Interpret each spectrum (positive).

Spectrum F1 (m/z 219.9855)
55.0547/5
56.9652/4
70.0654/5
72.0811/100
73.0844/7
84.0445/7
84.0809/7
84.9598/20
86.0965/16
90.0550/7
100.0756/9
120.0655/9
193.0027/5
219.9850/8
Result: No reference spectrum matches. Formula: undetermined. It comes off at 20 s.

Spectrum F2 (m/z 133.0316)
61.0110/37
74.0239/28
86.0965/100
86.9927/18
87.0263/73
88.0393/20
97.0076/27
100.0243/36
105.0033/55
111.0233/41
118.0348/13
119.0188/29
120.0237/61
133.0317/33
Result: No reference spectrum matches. Formula: undetermined. Precursor loses CH2O2 to 87.0263. It comes off at 20 s.

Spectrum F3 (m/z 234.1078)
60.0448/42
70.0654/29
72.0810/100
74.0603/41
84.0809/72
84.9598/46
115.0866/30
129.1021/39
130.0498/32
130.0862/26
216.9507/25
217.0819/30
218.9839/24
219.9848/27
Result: Tentative composition C8H16N3O5+. This spectrum alone may not be enough to confirm it. It comes off at 17 s.
Assigned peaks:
- 60.0448: C2H6NO+
- 70.0654: C4H8N+
- 72.0810: C4H10N+
- 74.0603: C3H8NO+
- 84.0809: C5H10N+
- 115.0866: C5H11N2O+
- 129.1021: C6H13N2O+
- 130.0498: C5H8NO3+
- 130.0862: C6H12NO2+
- 217.0819: C8H13N2O5+
Possible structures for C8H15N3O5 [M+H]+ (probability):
- 0.18 Ser-Gln, NC(=O)CCC(NC(=O)C(N)CO)C(=O)O
- 0.82 something else

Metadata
MS platform: Q Exactive
Study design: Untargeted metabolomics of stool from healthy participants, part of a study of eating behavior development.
Method: C18 RP-UHPLC, Q Exactive, positive mode
Run type: blank
Title: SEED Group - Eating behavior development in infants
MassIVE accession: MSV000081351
